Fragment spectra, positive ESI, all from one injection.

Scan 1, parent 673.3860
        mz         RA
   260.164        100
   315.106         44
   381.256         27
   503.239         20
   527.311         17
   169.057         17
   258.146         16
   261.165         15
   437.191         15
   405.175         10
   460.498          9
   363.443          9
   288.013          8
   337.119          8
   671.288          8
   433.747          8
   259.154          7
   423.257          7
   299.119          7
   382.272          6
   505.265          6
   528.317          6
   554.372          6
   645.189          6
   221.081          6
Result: Ion formula probably C32H58NaO13+. This scan alone may not settle the call. tR 263 s.
Possible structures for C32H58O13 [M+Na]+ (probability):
Rha-Rha-C10-C10, CCCCCCCC(CC(=O)O)OC(=O)CC(CCCCCCC)OC1OC(C)C(O)C(O)C1OC1OC(C)C(O)C(O)C1O: 0.35
CCCCCCCC(CC(=O)O)OC(=O)CC(CCCCCCC)OC1OC(C)C(O)C(OC2OC(C)C(O)C(O)C2O)C1O: 0.03
CCCCCCCC(CC(=O)O)OC(=O)CC(CCCCCCC)OC1(OC2OC(C)C(O)C(O)C2O)COC(C)C(O)C1O: 0.03
not listed: 0.59

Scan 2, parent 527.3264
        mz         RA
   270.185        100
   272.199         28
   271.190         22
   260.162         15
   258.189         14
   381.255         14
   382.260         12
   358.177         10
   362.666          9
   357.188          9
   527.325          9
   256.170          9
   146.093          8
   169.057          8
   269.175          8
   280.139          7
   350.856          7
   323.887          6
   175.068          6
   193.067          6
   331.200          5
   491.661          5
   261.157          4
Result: Tentatively Rha-C10-C10, CCCCCCCC(CC(=O)O)OC(=O)CC(CCCCCCC)OC1OC(C)C(O)C(O)C1O or a related isomer (C26H48O9, [M+Na]+). This scan alone may not settle the call. tR 256 s.
Possible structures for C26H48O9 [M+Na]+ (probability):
Rha-C10-C10, CCCCCCCC(CC(=O)O)OC(=O)CC(CCCCCCC)OC1OC(C)C(O)C(O)C1O: 0.33
CC1OC(OCCCCCCCCCC(=O)OCCCCCCCCCC(=O)O)C(O)C(O)C1O: 0.03
not listed: 0.64

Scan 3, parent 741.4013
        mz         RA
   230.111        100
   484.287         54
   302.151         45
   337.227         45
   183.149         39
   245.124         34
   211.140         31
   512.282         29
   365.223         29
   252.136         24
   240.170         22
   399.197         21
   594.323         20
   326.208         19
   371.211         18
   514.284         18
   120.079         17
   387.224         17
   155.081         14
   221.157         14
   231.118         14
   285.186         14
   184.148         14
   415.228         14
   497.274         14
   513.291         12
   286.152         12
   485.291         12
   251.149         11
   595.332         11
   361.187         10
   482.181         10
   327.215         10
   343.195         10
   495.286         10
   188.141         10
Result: Tentatively CCC(C)C(NC(=O)C1CCCN1C(=O)CNC(=O)C1CCCN1C(=O)C(N)Cc1ccccc1)C(=O)N1CCCC1C(=O)NC(CC(N)=O)C(=O)O or a related isomer (C36H52N8O9, [M+H]+). tR 163 s.
Possible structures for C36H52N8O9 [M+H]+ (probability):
CCC(C)C(NC(=O)C1CCCN1C(=O)CNC(=O)C1CCCN1C(=O)C(N)Cc1ccccc1)C(=O)N1CCCC1C(=O)NC(CC(N)=O)C(=O)O: 0.60
CC(C)CC(NC(=O)C1CCCN1C(=O)CNC(=O)C1CCCN1C(=O)C(N)Cc1ccccc1)C(=O)N1CCCC1C(=O)NC(CC(N)=O)C(=O)O (in silico): 0.03
not listed: 0.37

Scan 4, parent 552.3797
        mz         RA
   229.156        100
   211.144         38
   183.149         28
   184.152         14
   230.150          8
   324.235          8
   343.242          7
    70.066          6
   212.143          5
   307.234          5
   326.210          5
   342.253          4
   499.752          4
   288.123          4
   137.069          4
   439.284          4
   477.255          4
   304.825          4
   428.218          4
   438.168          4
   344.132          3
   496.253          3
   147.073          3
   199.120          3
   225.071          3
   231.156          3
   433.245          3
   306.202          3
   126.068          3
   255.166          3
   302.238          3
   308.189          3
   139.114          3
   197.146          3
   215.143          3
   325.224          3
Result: Ion formula probably C28H50N5O6+. tR 189 s.
Possible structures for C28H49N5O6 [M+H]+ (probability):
CCC(C)C(N)C(=O)N1CCCC1C(=O)NC(C(=O)N1CCCC1C(=O)NC(C(=O)O)C(C)CC)C(C)CC (in silico): 0.13
not listed: 0.87

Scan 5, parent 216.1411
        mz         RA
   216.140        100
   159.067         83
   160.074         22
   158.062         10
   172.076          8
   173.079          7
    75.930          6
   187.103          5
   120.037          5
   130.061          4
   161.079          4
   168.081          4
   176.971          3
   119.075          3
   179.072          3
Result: Tentatively Pseudane V, CCCCCc1cc(=O)c2ccccc2[nH]1 (C14H17NO, [M+H]+). Likely class: Quinolines and derivatives. tR 198 s.
Possible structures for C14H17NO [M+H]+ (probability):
Pseudane V, CCCCCc1cc(=O)c2ccccc2[nH]1: 0.53
2-isopentylquinoline-4-one, CC(C)CCc1cc(=O)c2ccccc2[nH]1: 0.10
not listed: 0.37

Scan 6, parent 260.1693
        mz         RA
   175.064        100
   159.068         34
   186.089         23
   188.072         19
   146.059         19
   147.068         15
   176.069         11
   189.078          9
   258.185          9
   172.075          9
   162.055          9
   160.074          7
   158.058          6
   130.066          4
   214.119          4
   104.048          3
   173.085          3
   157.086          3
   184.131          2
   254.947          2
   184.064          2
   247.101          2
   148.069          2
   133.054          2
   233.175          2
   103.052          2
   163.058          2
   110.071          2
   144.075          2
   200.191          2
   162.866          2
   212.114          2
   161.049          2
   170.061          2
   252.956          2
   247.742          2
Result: Reads as calcium adduct ion (CaC15H26N+). tR 229 s.

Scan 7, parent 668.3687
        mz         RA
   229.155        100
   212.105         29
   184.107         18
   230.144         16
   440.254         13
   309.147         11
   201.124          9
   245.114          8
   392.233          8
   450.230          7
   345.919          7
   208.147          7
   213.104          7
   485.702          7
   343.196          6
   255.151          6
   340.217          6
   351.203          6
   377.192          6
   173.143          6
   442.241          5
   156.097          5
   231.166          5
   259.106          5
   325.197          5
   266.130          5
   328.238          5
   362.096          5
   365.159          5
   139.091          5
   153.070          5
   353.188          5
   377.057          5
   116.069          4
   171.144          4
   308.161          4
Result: Ion formula probably C29H50N9O9+. This scan alone may not settle the call. tR 157 s.

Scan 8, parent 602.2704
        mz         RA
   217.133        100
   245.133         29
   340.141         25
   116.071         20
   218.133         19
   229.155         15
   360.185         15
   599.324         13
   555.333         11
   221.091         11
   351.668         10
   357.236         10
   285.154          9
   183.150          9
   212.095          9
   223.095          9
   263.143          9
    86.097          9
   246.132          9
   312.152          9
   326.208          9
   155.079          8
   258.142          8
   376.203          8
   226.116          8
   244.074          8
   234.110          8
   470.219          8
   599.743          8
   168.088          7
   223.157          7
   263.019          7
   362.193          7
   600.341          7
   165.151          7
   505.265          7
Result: Ion C29H40N5O7S+, likely [M+H]+ of C29H39N5O7S; structure open. This scan alone may not settle the call. tR 179 s.
Possible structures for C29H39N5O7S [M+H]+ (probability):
CSCCC(NC(=O)C1CCC(=O)N1)C(=O)N1CCCC1C(=O)NC(Cc1ccccc1)C(=O)N1CCCC1C(=O)O (in silico): 0.18
not listed: 0.82

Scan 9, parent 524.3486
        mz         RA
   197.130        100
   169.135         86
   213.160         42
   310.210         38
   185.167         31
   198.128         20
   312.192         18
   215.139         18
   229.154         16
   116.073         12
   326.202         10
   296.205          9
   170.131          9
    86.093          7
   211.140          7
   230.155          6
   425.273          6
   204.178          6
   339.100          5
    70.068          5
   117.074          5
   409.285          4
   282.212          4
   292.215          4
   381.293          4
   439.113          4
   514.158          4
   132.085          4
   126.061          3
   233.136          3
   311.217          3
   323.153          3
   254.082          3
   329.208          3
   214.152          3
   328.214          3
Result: Ion C26H46N5O6+, likely [M+H]+ of C26H45N5O6; structure open. Likely class: Polypeptides. This scan alone may not settle the call. tR 159 s.
Possible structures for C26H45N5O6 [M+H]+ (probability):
CC(C)CC(NC(=O)C(N)C(C)C)C(=O)N1CCCC1C(=O)NC(C(=O)N1CCCC1C(=O)O)C(C)C: 0.48
CCC(C)C(NC(=O)C(N)C(C)C)C(=O)N1CCCC1C(=O)NC(C(=O)N1CCCC1C(=O)O)C(C)C (in silico): 0.03
not listed: 0.49

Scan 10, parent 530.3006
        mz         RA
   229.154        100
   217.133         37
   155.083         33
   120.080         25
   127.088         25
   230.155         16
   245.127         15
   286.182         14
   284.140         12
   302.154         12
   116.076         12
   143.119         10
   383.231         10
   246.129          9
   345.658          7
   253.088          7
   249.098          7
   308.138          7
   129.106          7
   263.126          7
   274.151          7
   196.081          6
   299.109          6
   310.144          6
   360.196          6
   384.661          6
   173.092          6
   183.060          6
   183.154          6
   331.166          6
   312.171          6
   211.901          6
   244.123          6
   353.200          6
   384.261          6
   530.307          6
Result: Tentatively CCC(C)C(NC(=O)C1CCCN1C(=O)CNC(=O)C1CCCN1C(=O)C(N)Cc1ccccc1)C(=O)O or a related isomer (C27H39N5O6, [M+H]+). Likely class: Polypeptides. tR 160 s.
Possible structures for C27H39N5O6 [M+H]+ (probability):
CCC(C)C(NC(=O)C1CCCN1C(=O)CNC(=O)C1CCCN1C(=O)C(N)Cc1ccccc1)C(=O)O: 0.36
CC(C)CC(NC(=O)C1CCCN1C(=O)CNC(=O)C1CCCN1C(=O)C(N)Cc1ccccc1)C(=O)O (in silico): 0.08
CCC(C)C(NC(=O)C1CCCN1C(=O)C(Cc1ccccc1)NC(=O)C1CCCN1C(=O)CN)C(=O)O: 0.04
not listed: 0.52

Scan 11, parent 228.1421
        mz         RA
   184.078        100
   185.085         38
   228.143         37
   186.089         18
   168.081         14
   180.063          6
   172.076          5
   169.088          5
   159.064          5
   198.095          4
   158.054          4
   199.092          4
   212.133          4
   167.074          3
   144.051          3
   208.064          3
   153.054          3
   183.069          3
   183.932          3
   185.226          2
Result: Ion C15H18NO+, likely [M+H]+ of C15H17NO; structure open. tR 214 s.

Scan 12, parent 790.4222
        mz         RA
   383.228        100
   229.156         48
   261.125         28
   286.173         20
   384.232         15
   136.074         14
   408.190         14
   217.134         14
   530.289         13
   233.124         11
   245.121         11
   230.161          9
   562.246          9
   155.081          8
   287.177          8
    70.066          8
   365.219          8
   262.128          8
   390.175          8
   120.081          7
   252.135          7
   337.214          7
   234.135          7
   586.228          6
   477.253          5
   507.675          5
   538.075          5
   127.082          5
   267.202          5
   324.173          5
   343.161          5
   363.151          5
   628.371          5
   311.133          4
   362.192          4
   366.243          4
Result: Tentatively CCC(C)C(NC(=O)C1CCCN1C(=O)CNC(=O)C1CCCN1C(=O)C(Cc1ccccc1)NC(=O)C1CCCN1C(=O)C(N)Cc1ccc(O)cc1)C(=O)O or a related isomer (C41H55N7O9, [M+H]+). tR 182 s.
Possible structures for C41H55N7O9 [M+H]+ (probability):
CCC(C)C(NC(=O)C1CCCN1C(=O)CNC(=O)C1CCCN1C(=O)C(Cc1ccccc1)NC(=O)C1CCCN1C(=O)C(N)Cc1ccc(O)cc1)C(=O)O: 0.66
not listed: 0.34

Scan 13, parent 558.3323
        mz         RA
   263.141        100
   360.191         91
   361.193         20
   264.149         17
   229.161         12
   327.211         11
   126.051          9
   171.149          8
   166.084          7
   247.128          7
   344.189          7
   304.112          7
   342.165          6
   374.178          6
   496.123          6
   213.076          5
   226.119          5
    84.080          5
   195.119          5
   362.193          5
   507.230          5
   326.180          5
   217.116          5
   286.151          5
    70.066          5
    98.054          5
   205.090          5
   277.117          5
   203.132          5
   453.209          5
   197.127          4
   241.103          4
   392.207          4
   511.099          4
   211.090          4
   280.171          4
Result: [M+H]+ of C29H43N5O6; probably CC(C)C(N)C(=O)NC(C(=O)N1CCCC1C(=O)N1CCCC1C(=O)NC(Cc1ccccc1)C(=O)O)C(C)C or a near isomer. Likely class: Polypeptides. This scan alone may not settle the call. tR 161 s.
Possible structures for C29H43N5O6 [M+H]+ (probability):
CC(C)C(N)C(=O)NC(C(=O)N1CCCC1C(=O)N1CCCC1C(=O)NC(Cc1ccccc1)C(=O)O)C(C)C: 0.74
not listed: 0.26

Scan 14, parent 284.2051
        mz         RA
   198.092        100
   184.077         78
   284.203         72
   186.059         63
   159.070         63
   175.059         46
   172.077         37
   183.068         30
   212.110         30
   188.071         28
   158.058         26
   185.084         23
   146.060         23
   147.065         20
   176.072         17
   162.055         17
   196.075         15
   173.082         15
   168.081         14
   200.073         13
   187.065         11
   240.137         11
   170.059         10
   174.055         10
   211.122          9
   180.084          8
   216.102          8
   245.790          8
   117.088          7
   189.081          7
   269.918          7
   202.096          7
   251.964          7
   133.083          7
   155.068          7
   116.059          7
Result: Reads as calcium adduct ion (CaC15H32O2+). This scan alone may not settle the call. tR 270 s.

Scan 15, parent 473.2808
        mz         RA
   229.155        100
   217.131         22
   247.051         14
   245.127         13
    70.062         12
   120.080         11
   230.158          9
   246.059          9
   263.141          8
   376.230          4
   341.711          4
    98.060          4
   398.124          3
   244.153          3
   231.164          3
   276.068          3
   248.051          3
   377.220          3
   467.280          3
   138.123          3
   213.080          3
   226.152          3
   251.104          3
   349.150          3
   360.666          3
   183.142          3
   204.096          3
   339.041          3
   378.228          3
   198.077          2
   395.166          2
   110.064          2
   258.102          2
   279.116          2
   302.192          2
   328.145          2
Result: Ion C25H37N4O5+, likely [M+H]+ of C25H36N4O5; structure open. Likely class: Polypeptides. This scan alone may not settle the call. tR 170 s.
Possible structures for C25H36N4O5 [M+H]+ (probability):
CCC(C)C(NC(=O)C1CCCN1C(=O)C(Cc1ccccc1)NC(=O)C1CCCN1)C(=O)O (in silico): 0.15
CC(C)CC(NC(=O)C1CCCN1C(=O)C(Cc1ccccc1)NC(=O)C1CCCN1)C(=O)O (in silico): 0.03
not listed: 0.82

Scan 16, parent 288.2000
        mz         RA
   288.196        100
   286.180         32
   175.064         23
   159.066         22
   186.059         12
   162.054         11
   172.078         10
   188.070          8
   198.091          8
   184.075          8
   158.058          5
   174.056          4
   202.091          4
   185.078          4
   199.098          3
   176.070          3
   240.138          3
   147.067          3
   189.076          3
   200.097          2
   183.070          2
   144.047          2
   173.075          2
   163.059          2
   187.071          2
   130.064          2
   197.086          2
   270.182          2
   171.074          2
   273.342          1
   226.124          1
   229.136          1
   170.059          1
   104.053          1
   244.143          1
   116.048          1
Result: Ion formula probably C18H26NO2+. tR 266 s.

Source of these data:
Sample origin: Pseudomonas aeruginosa
MS platform: microTOF LC
Strain: PA14
Genotype: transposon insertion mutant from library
Extract: ethyl acetate/methanol
Project: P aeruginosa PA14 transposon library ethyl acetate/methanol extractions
